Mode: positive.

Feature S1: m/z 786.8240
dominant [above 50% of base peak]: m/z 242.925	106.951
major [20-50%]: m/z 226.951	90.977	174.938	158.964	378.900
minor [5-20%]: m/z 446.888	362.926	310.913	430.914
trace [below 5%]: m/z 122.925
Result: Reads as salt cluster ion (C11H7O18F6Na9K+). Estimated probability 0.91. RT = 60 s

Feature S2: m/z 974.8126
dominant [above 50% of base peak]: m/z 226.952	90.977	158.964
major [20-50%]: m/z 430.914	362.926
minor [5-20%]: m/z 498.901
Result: Reads as salt cluster ion (C14H10O24F6Na13+). Estimated probability 0.88. RT = 61 s

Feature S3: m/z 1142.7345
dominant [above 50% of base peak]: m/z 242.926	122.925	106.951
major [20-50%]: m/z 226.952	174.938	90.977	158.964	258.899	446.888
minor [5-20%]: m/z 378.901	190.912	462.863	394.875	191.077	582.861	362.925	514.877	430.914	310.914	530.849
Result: Reads as salt cluster ion (C16H16O32Na15K2+). Estimated probability 0.82. RT = 62 s

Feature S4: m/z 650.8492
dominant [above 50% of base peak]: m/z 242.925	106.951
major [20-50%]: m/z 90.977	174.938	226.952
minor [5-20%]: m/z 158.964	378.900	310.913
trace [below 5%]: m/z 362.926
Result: Likely inorganic or metal-containing ion. Estimated probability 0.80. RT = 62 s

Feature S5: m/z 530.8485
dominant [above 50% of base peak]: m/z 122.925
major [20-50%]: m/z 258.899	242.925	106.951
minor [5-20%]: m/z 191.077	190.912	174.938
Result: Likely inorganic or metal-containing ion. Estimated probability 0.80. RT = 63 s

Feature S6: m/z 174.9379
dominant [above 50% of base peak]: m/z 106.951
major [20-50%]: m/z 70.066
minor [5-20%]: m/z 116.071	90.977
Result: Reads as salt cluster ion (C2H2O4Na2K+). Estimated probability 0.91. RT = 63 s

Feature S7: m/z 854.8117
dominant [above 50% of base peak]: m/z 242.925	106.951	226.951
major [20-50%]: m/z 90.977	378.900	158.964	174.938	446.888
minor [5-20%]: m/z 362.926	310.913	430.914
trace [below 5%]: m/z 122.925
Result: Reads as salt cluster ion (C12H12O24Na12K+). Estimated probability 0.93. RT = 64 s

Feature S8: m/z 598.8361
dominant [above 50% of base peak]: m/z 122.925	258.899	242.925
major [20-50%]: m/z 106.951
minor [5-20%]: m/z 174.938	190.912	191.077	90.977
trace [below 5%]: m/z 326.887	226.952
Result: Likely inorganic or metal-containing ion. Estimated probability 0.80. RT = 65 s

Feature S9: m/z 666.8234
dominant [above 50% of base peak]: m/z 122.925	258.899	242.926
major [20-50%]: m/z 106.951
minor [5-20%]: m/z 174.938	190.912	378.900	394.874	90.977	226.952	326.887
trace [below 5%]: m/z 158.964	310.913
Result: Likely inorganic or metal-containing ion. Estimated probability 0.80. RT = 65 s

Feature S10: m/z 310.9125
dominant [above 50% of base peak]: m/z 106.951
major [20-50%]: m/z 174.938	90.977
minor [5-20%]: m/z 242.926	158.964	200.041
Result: Likely inorganic or metal-containing ion. Estimated probability 0.80. RT = 66 s

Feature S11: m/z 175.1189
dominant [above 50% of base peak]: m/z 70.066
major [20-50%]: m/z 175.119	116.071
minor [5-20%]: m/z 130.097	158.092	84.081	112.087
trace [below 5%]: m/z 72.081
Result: [M+H]+ of C6H14N4O2, probably Arginine, NC(N)=NCCCC(N)C(=O)O. Likely class: Carboxylic acids and derivatives. Estimated probability 0.84. RT = 67 s.
Peak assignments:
  m/z 175.119 C6H15N4O2+ (precursor)
  m/z 158.092 C6H12N3O2+
  m/z 130.097 C5H12N3O+
  m/z 116.071 C5H10NO2+ from *CCCC(N)C(=O)O
  m/z 112.087 C5H10N3+
  m/z 84.081 C5H10N+
  m/z 72.081 C4H10N+
  m/z 70.066 C4H8N+
Candidates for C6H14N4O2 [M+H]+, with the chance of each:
  Arginine, NC(N)=NCCCC(N)C(=O)O (0.84)
  not listed (0.16)

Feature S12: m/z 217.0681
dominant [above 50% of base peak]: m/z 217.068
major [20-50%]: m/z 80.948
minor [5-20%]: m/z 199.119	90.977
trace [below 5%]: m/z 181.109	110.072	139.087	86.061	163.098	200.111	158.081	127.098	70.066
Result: Composition C7H14NaO6+; not identified further. This ion alone may not settle the call. RT = 68 s

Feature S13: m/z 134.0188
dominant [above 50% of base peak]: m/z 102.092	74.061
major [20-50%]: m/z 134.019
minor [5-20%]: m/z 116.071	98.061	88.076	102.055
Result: No annotation. RT = 68 s

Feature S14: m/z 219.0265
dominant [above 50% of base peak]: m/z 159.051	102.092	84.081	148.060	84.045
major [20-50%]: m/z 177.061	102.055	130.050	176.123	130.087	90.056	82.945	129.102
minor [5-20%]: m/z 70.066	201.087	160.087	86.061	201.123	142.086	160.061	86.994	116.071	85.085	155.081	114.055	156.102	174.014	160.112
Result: By mass alone: 130.050 C5H8NO3+, 114.055 C5H8NO2+, 102.055 C4H8NO2+, 90.056 C3H8NO2+, 86.061 C4H8NO+, 84.045 C4H6NO+. Often a marker: 84.045 (glutamate or glutamine fragment); isomers are possible. RT = 69 s

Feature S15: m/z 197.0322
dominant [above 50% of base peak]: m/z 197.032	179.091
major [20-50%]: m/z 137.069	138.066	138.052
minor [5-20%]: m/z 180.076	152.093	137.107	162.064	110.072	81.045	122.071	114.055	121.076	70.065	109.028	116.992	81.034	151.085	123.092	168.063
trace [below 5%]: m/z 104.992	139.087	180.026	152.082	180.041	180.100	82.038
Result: By mass alone: 114.055 C5H8NO2+, 81.034 C5H5O+. RT = 69 s

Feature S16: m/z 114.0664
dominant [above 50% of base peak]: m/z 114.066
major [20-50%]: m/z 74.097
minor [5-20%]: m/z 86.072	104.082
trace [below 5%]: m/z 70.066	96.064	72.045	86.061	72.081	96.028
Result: Composition C4H8N3O+; not identified further. RT = 70 s

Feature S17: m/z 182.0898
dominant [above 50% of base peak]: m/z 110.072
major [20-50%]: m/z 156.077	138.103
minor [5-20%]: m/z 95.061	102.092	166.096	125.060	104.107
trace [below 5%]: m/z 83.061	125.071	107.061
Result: By mass alone: 110.072 C5H8N3+, 102.092 C5H12NO+. Often a marker: 110.072 (histidine immonium); isomers are possible. RT = 71 s

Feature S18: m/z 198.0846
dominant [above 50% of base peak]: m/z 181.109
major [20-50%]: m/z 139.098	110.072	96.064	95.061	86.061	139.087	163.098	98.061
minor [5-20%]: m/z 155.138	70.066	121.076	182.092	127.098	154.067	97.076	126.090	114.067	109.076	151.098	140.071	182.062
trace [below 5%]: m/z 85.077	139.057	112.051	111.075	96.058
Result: Best ion formula, uncertain: C6H13N3NaO3+. This ion alone may not settle the call. Some main peaks are unassigned, so the spectrum may be mixed. RT = 71 s

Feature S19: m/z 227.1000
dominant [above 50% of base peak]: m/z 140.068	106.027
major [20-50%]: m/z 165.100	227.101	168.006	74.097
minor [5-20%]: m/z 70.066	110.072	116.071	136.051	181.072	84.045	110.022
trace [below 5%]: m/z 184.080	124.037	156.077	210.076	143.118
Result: Best ion formula, uncertain: C8H16N2NaO4+. Estimated probability 0.51. RT = 72 s.
Peak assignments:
  m/z 227.101 C8H16N2NaO4+ (precursor)
  m/z 165.100 C7H14N2NaO+
  m/z 143.118 C7H15N2O+
  m/z 140.068 C5H11NNaO2+
  m/z 124.037 C4H7NNaO2+
  m/z 116.071 C5H10NO2+
  m/z 110.022 C3H5NNaO2+
  m/z 106.027 C4H5NNaO+
  m/z 84.045 C4H6NO+
  m/z 74.097 C4H12N+
  m/z 70.066 C4H8N+

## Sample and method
Source given for the study: Streptomyces
MS platform: Q Exactive
Medium: SY
Genotype: wild type
Extract: methanol
Title: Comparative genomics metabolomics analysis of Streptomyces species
